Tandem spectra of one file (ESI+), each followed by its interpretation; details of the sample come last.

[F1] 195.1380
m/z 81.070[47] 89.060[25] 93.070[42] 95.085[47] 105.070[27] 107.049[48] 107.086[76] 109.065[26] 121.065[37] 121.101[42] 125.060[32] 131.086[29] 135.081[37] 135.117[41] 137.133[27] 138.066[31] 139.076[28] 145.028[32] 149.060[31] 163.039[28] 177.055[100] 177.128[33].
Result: C12H19O2+; most likely C12H18O2 as [M+H]+. No structure assigned. Confidence 0.91. tR 29 s.
Structure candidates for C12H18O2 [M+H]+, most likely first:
- Sedanolide, CCCCC1OC(=O)C2=CCCCC21, p=17%
- C=C(C)C1CC=C(C)C(OC(C)=O)C1, p=9%
- other, p=74%
Assigned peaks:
- 81.070 C6H9+
- 93.070 C7H9+
- 95.085 C7H11+
- 105.070 C8H9+
- 107.049 C7H7O+
- 107.086 C8H11+
- 109.065 C7H9O+
- 121.065 C8H9O+
- 125.060 C7H9O2+
- 131.086 C10H11+
- 135.081 C9H11O+
- 135.117 C10H15+
- 137.133 C10H17+
- 139.076 C8H11O2+
- 177.128 C12H17O+

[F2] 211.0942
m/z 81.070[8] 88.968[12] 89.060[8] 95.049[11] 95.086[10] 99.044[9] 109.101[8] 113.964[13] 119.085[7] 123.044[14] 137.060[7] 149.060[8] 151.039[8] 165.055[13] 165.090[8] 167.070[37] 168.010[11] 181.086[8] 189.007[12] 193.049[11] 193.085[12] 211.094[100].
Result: Tentative composition C9H16NaO4+. Another ion of the same compound would help confirm this. tR 34 s.

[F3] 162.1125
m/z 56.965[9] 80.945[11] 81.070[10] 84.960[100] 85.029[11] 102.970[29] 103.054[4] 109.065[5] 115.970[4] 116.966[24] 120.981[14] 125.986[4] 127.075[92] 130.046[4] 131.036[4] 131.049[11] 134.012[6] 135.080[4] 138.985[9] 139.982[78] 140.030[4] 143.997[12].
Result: C7H16NO3+; most likely C7H12O3 as [M+NH4]+. No structure assigned. Some main peaks are unassigned, so the spectrum may be mixed. tR 39 s.

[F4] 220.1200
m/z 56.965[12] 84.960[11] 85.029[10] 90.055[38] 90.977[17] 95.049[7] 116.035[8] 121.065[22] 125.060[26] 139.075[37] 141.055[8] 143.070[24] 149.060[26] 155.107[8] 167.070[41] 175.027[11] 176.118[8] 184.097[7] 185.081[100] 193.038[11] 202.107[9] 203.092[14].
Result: By mass alone: 155.107 C9H15O2+, 143.070 C7H11O3+, 116.035 C4H6NO3+, 90.055 C3H8NO2+, 85.029 C4H5O2+. tR 39 s.

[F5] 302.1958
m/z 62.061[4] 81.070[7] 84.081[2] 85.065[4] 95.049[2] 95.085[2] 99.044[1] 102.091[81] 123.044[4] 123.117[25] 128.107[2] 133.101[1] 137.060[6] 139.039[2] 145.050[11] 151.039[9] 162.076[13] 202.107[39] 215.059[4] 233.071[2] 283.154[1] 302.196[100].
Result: [M+H]+ of C15H27NO5; a weak lead is CC1(C)CC(OC(=O)CCC(=O)O)CC(C)(C)N1CCO or something close to it. Confidence 0.50. tR 37 s.
Structure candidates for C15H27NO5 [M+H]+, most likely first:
- CC1(C)CC(O)CC(C)(C)N1CCOC(=O)CCC(=O)O, p=30%
- CC1(C)CC(OC(=O)CCC(=O)O)CC(C)(C)N1CCO, p=30%
- other, p=40%
Assigned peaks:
- 62.061 C2H8NO+
- 81.070 C6H9+
- 85.065 C5H9O+
- 102.091 C5H12NO+
- 123.044 C7H7O2+
- 123.117 C9H15+
- 137.060 C8H9O2+
- 145.050 C6H9O4+
- 151.039 C8H7O3+
- 162.076 C6H12NO4+
- 202.107 C9H16NO4+
- 302.196 precursor

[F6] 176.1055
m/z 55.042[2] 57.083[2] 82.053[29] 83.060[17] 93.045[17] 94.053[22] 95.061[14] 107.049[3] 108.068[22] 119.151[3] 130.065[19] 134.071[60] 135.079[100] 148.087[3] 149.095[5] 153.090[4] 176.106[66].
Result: By mass alone: 134.071 C7H8N3+, 130.065 C9H8N+. tR 28 s.

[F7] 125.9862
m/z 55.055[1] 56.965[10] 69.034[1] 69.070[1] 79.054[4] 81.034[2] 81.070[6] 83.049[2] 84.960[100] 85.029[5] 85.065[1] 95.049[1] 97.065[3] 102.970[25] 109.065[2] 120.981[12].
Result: Reads as calcium adduct ion (CaC3H4NO2+). Confidence 0.65. tR 35 s.

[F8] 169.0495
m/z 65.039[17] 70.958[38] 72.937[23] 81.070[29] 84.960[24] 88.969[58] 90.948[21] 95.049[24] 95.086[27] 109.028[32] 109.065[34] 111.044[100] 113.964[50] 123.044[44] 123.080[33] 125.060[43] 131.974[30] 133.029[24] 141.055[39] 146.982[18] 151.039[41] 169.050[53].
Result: Losses from the precursor: H2O to 151.039, CO to 141.055, CO2 to 125.060, CH2O2 to 123.044. By mass alone: 81.070 C6H9+, 65.039 C5H5+. tR 32 s.

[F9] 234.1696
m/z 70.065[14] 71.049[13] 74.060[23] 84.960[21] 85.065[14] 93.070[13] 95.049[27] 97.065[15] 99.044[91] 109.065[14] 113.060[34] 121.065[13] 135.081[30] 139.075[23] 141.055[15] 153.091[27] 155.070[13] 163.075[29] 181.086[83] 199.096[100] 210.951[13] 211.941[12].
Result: Tentative composition C11H24NO4+. A better scan would help confirm this. Confidence 0.77. tR 36 s.
Assigned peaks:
- 71.049 C4H7O+
- 85.065 C5H9O+
- 93.070 C7H9+
- 95.049 C6H7O+
- 97.065 C6H9O+
- 99.044 C5H7O2+
- 109.065 C7H9O+
- 113.060 C6H9O2+
- 121.065 C8H9O+
- 135.081 C9H11O+
- 139.075 C8H11O2+
- 153.091 C9H13O2+

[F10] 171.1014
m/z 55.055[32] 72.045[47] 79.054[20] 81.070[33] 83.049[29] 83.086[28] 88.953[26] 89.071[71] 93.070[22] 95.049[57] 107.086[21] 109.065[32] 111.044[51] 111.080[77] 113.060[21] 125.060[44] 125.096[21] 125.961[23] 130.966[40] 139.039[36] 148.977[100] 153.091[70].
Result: C9H15O3+; most likely C9H14O3 as [M+H]+. No structure assigned. Confidence 0.98. tR 37 s.
Assigned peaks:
- 55.055 C4H7+
- 79.054 C6H7+
- 81.070 C6H9+
- 83.049 C5H7O+
- 83.086 C6H11+
- 93.070 C7H9+
- 95.049 C6H7O+
- 107.086 C8H11+
- 109.065 C7H9O+
- 111.044 C6H7O2+
- 111.080 C7H11O+
- 113.060 C6H9O2+
- 125.060 C7H9O2+
- 153.091 C9H13O2+

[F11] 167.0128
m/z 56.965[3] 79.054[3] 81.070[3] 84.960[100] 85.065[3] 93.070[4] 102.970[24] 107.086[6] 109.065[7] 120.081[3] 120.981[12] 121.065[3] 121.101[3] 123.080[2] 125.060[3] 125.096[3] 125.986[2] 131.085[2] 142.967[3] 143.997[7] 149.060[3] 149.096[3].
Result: Reads as inorganic or metal-containing ion. Confidence 0.80. tR 40 s.

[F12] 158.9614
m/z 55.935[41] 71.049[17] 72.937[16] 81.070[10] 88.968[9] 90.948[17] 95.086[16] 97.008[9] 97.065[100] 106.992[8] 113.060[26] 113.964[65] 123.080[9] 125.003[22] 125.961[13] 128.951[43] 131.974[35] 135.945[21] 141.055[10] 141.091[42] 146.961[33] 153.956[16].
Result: Reads as iron adduct ion (FeC3H5NO3+). Confidence 0.97. tR 35 s.

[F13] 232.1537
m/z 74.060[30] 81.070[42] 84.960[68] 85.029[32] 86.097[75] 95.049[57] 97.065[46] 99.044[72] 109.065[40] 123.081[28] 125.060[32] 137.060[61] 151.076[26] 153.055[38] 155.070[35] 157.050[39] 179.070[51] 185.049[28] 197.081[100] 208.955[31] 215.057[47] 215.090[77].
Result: Tentative composition C11H22NO4+. Confidence 0.89. tR 38 s.
Assigned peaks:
- 74.060 C3H8NO+
- 81.070 C6H9+
- 85.029 C4H5O2+
- 86.097 C5H12N+
- 95.049 C6H7O+
- 97.065 C6H9O+
- 99.044 C5H7O2+
- 109.065 C7H9O+
- 125.060 C7H9O2+
- 137.060 C8H9O2+
- 151.076 C9H11O2+
- 155.070 C8H11O3+

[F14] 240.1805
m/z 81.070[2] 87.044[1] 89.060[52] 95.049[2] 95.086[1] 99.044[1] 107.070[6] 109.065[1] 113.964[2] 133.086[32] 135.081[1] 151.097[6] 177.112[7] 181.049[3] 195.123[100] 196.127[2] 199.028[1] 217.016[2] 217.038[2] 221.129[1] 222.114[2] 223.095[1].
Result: [M+NH4]+ of C10H22O5, probably 3,6,9,12-Tetraoxatetradecan-1-ol, CCOCCOCCOCCOCCO. Likely class: Organooxygen compounds. Confidence 0.72. tR 34 s.
Structure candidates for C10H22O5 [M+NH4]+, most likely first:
- 3,6,9,12-Tetraoxatetradecan-1-ol, CCOCCOCCOCCOCCO, p=72%
- other, p=28%
Assigned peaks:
- 89.060 C4H9O2+
- 107.070 C4H11O3+ from *OCCOCCO
- 151.097 C6H15O4+ from *OCCOCCOCCO
- 177.112 C8H17O4+
- 195.123 C8H19O5+

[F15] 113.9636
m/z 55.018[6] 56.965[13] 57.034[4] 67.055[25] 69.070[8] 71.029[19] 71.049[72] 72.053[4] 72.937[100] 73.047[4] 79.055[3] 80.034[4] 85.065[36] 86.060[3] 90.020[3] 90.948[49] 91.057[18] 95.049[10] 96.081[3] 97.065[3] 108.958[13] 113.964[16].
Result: Unassigned. tR 39 s.

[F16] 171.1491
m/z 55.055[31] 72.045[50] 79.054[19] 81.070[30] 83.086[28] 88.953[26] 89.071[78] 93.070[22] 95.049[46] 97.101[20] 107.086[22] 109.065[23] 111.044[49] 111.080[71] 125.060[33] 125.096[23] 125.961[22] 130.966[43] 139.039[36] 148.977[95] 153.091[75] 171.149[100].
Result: Composition C9H19N2O+; not identified further. A better scan would help confirm this. tR 39 s.

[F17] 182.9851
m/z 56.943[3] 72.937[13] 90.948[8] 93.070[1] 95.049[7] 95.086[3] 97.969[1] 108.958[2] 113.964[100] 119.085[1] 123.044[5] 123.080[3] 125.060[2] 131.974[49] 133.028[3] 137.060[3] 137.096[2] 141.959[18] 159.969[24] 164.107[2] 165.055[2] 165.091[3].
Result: Reads as inorganic or metal-containing ion. Confidence 0.80. tR 34 s.

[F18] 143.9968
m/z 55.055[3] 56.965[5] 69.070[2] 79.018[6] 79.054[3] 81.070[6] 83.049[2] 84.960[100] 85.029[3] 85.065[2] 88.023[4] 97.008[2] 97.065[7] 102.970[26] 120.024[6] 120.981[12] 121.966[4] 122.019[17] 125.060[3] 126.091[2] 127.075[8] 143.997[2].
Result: Reads as inorganic or metal-containing ion. Confidence 0.80. tR 37 s.

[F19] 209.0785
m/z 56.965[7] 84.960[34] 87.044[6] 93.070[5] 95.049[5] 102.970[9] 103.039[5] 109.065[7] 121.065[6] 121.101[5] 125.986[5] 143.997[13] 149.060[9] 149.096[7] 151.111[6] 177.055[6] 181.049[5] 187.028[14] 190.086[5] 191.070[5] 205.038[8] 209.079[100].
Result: Composition C9H14NaO4+; not identified further. Another ion of the same compound would help confirm this. tR 39 s.

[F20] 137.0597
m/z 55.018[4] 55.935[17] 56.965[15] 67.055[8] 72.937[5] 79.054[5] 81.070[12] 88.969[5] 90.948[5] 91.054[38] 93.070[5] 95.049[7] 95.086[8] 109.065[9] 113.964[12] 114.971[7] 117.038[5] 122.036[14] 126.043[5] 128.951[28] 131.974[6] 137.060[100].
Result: Tentative composition C8H9O2+. Possibly formed in the source. tR 33 s.

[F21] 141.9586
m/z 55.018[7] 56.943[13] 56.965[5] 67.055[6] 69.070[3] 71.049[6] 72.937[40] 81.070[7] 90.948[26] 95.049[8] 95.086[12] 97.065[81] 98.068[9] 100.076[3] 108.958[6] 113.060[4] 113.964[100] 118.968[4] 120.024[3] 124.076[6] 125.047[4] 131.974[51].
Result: Reads as iron adduct ion (FeC3H4NO2+). Confidence 0.97. tR 34 s.

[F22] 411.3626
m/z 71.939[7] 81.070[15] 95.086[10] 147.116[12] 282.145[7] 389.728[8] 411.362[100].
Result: Tentative composition C29H47O+. Likely class: Steroids and steroid derivatives. Confidence 0.74. tR 29 s.
Structure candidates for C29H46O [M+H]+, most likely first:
- CC(CC1=CCCCCC1)C1CCC2C3CC=C4CC(O)CCC4(C)C3CCC12C, p=20%
- CC12CCC(O)CC1=CCC1C2CCC2(C)C(CCCC34CCC(CC3)C4)CCC12, p=8%
- CC(C)C(C)C=CC(C)C1CCC2C1(C)CCC1C3(C)CCC(=O)CC3CC3CC312, p=7%
- Stigmasta-3,5-dien-7-one, CCC(CCC(C)C1CCC2C3C(=O)C=C4C=CCCC4(C)C3CCC12C)C(C)C, p=6%
- CC(C)=C1C(C)C1CC(C)C1CCC2C3CC=C4CC(O)CCC4(C)C3CCC12C, p=5%
- other, p=54%
Assigned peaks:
- 81.070 C6H9+
- 95.086 C7H11+
- 147.116 C11H15+
- 411.362 precursor

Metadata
Source: Homo sapiens
Acquired on: Q Exactive
Preparation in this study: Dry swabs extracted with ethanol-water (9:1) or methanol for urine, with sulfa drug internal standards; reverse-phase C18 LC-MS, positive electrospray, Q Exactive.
This injection: method: C18 positive ESI, Q Exactive; extract: ethanol-water (9:1); clinical group: healthy; material: anal region
Dataset: Amerindians UrbanizationGradient
